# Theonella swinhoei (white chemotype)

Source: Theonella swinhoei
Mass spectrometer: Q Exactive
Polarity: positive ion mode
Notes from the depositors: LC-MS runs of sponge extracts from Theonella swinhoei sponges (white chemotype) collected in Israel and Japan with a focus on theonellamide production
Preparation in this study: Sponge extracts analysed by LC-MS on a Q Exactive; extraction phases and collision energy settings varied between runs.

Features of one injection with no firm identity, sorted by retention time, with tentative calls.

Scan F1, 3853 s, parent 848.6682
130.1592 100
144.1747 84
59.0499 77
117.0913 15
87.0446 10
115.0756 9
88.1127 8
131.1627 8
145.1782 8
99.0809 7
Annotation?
By mass alone: 144.1747 C9H22N+, 130.1592 C8H20N+, 117.0913 C6H13O2+, 115.0756 C6H11O2+, 99.0809 C6H11O+, 88.1127 C5H14N+, 87.0446 C4H7O2+, 59.0499 C3H7O+. No confident formula. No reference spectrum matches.

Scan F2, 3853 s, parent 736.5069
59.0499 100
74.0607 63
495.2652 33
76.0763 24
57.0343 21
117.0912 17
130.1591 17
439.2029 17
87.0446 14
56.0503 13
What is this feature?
By mass alone: 130.1591 C8H20N+, 117.0912 C6H13O2+, 87.0446 C4H7O2+, 76.0763 C3H10NO+, 74.0607 C3H8NO+, 59.0499 C3H7O+, 57.0343 C3H5O+, 56.0503 C3H6N+. No confident formula. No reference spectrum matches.

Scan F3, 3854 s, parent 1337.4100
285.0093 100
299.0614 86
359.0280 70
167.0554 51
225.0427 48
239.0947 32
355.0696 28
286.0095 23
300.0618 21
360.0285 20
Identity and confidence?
Likely siloxane background ion. Confidence 0.95.

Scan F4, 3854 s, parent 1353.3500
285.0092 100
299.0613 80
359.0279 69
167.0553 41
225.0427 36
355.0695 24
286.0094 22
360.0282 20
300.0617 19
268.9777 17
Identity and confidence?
Likely siloxane background ion. Confidence 0.95.

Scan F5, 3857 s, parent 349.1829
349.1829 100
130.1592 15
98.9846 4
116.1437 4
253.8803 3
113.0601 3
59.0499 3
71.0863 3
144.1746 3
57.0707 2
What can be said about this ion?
By mass alone: 144.1746 C9H22N+, 130.1592 C8H20N+, 116.1437 C7H18N+, 113.0601 C6H9O2+, 71.0863 C5H11+, 59.0499 C3H7O+, 57.0707 C4H9+. No confident formula. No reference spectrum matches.

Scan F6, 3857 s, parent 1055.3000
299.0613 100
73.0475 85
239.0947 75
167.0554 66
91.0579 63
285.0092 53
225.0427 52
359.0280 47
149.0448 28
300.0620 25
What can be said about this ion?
Likely siloxane background ion. Confidence 0.95.

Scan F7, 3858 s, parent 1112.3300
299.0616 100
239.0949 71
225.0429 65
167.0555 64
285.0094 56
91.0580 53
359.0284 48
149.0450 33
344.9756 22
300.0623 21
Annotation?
No confident formula. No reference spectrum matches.

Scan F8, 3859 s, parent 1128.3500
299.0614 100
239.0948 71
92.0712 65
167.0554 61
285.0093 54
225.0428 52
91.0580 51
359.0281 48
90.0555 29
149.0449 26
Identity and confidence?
By mass alone: 92.0712 C3H10NO2+, 90.0555 C3H8NO2+. No confident formula. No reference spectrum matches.

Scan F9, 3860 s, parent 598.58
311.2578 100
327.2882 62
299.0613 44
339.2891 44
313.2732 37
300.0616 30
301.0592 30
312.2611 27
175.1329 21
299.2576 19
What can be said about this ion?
No confident formula. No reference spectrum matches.

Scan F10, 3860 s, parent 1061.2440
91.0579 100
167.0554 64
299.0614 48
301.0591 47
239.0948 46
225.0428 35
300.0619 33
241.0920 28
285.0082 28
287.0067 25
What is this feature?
No confident formula. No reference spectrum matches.

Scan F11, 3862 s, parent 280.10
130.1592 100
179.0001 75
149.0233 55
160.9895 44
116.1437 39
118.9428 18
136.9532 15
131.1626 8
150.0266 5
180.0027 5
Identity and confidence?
No confident formula. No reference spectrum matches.

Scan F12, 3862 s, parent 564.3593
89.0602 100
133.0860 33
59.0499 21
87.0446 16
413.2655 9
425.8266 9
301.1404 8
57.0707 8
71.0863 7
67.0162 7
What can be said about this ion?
By mass alone: 89.0602 C4H9O2+, 87.0446 C4H7O2+, 71.0863 C5H11+, 59.0499 C3H7O+, 57.0707 C4H9+. Often a marker: 89.0602 (polyethylene glycol unit); isomers are possible. No confident formula. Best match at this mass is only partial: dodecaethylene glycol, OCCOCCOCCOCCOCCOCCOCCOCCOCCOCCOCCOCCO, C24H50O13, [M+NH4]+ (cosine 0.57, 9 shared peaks).

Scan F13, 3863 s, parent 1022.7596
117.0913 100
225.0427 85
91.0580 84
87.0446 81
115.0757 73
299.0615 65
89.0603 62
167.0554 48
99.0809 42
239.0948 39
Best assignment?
By mass alone: 117.0913 C6H13O2+, 115.0757 C6H11O2+, 99.0809 C6H11O+, 89.0603 C4H9O2+, 87.0446 C4H7O2+. Often a marker: 89.0603 (polyethylene glycol unit); isomers are possible. No confident formula. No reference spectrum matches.

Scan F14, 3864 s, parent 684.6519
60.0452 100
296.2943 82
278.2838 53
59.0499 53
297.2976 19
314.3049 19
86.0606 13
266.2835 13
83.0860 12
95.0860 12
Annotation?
By mass alone: 95.0860 C7H11+, 86.0606 C4H8NO+, 83.0860 C6H11+, 60.0452 C2H6NO+, 59.0499 C3H7O+. No confident formula. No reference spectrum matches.

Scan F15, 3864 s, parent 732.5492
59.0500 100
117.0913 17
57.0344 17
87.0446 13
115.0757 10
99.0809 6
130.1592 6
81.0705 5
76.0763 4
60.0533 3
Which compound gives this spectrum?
By mass alone: 130.1592 C8H20N+, 117.0913 C6H13O2+, 115.0757 C6H11O2+, 99.0809 C6H11O+, 87.0446 C4H7O2+, 81.0705 C6H9+, 59.0500 C3H7O+, 57.0344 C3H5O+. No confident formula. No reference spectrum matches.

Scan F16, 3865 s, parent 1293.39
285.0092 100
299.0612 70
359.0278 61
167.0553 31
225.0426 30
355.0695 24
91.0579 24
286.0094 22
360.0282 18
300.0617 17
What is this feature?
Likely siloxane background ion. Confidence 0.95.

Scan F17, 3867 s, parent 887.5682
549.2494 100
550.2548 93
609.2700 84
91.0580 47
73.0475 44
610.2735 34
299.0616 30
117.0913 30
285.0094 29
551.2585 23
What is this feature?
By mass alone: 117.0913 C6H13O2+. No confident formula. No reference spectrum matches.

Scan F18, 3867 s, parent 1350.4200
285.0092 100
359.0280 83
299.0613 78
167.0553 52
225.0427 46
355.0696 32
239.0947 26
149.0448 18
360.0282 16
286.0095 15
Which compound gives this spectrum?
No confident formula. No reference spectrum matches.

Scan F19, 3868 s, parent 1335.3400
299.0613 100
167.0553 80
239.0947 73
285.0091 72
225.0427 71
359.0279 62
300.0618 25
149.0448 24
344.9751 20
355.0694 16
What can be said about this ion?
Likely siloxane background ion. Confidence 0.95.

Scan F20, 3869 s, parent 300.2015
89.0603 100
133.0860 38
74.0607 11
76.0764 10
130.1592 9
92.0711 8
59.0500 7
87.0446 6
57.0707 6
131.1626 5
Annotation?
By mass alone: 130.1592 C8H20N+, 92.0711 C3H10NO2+, 89.0603 C4H9O2+, 87.0446 C4H7O2+, 76.0764 C3H10NO+, 74.0607 C3H8NO+, 59.0500 C3H7O+, 57.0707 C4H9+. Often a marker: 89.0603 (polyethylene glycol unit); isomers are possible. No confident formula. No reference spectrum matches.

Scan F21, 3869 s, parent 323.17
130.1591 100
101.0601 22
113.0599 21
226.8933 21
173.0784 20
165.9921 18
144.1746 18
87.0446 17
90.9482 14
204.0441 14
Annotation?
By mass alone: 130.1591 C8H20N+, 113.0599 C6H9O2+, 101.0601 C5H9O2+, 87.0446 C4H7O2+. No confident formula. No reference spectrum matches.

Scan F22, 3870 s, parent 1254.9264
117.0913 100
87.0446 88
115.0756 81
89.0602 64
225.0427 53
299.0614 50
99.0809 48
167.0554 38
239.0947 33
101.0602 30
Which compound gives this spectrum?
By mass alone: 117.0913 C6H13O2+, 115.0756 C6H11O2+, 101.0602 C5H9O2+, 99.0809 C6H11O+, 89.0602 C4H9O2+, 87.0446 C4H7O2+. Often a marker: 89.0602 (polyethylene glycol unit); isomers are possible. No confident formula. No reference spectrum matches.

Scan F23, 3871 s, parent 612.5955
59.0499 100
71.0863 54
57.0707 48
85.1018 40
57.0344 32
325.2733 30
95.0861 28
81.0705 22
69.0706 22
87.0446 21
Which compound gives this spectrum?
By mass alone: 95.0861 C7H11+, 87.0446 C4H7O2+, 85.1018 C6H13+, 81.0705 C6H9+, 71.0863 C5H11+, 69.0706 C5H9+, 59.0499 C3H7O+, 57.0707 C4H9+, 57.0344 C3H5O+. No confident formula. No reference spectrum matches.

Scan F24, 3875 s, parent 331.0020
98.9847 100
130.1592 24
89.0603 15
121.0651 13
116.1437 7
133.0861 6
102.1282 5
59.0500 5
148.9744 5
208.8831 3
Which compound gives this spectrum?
By mass alone: 130.1592 C8H20N+, 121.0651 C8H9O+, 116.1437 C7H18N+, 102.1282 C6H16N+, 89.0603 C4H9O2+. Often a marker: 89.0603 (polyethylene glycol unit); isomers are possible. No confident formula. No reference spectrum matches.

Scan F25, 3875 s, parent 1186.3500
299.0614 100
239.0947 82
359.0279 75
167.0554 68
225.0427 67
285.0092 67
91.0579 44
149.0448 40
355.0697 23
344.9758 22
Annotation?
No confident formula. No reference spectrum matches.

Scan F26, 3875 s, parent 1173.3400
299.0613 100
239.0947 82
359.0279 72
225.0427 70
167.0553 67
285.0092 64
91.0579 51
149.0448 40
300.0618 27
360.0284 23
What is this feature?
Likely siloxane background ion. Confidence 0.95.

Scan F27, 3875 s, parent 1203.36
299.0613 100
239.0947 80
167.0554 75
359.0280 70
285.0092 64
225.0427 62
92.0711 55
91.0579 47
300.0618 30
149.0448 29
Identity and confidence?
By mass alone: 92.0711 C3H10NO2+. No confident formula. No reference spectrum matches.

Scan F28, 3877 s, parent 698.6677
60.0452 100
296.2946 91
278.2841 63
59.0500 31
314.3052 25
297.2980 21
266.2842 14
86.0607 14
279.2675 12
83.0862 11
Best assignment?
By mass alone: 86.0607 C4H8NO+, 83.0862 C6H11+, 60.0452 C2H6NO+, 59.0500 C3H7O+. No confident formula. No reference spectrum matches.

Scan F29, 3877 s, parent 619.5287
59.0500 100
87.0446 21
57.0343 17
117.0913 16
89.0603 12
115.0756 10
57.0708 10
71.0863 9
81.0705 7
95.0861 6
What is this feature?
By mass alone: 117.0913 C6H13O2+, 115.0756 C6H11O2+, 95.0861 C7H11+, 89.0603 C4H9O2+, 87.0446 C4H7O2+, 81.0705 C6H9+, 71.0863 C5H11+, 59.0500 C3H7O+, 57.0708 C4H9+, 57.0343 C3H5O+. No confident formula. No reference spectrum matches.

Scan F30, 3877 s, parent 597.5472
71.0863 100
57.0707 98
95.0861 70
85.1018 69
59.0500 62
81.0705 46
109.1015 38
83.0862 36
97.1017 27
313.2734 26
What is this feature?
By mass alone: 109.1015 C8H13+, 97.1017 C7H13+, 95.0861 C7H11+, 85.1018 C6H13+, 83.0862 C6H11+, 81.0705 C6H9+, 71.0863 C5H11+, 59.0500 C3H7O+, 57.0707 C4H9+. No confident formula. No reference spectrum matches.

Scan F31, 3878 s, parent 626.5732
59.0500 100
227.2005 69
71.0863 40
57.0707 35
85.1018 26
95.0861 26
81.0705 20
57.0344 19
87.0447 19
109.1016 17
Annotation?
By mass alone: 109.1016 C8H13+, 95.0861 C7H11+, 87.0447 C4H7O2+, 85.1018 C6H13+, 81.0705 C6H9+, 71.0863 C5H11+, 59.0500 C3H7O+, 57.0707 C4H9+, 57.0344 C3H5O+. No confident formula. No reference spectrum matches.

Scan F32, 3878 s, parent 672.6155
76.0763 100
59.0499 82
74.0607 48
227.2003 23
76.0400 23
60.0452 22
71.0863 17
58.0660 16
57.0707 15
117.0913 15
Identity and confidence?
By mass alone: 117.0913 C6H13O2+, 76.0763 C3H10NO+, 76.0400 C2H6NO2+, 74.0607 C3H8NO+, 71.0863 C5H11+, 60.0452 C2H6NO+, 59.0499 C3H7O+, 58.0660 C3H8N+, 57.0707 C4H9+. No confident formula. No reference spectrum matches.

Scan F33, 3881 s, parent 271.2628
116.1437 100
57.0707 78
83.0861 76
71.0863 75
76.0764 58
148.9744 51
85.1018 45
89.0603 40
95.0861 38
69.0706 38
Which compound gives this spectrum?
By mass alone: 89.0603 C4H9O2+, 85.1018 C6H13+, 83.0861 C6H11+, 71.0863 C5H11+, 69.0706 C5H9+, 57.0707 C4H9+. Often a marker: 89.0603 (polyethylene glycol unit); isomers are possible. No confident formula. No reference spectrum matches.

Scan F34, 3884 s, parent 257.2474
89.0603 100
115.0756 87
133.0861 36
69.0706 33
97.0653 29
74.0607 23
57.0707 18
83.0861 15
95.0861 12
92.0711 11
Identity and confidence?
By mass alone: 115.0756 C6H11O2+, 89.0603 C4H9O2+, 83.0861 C6H11+, 69.0706 C5H9+, 57.0707 C4H9+. Often a marker: 89.0603 (polyethylene glycol unit); isomers are possible. No confident formula. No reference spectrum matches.
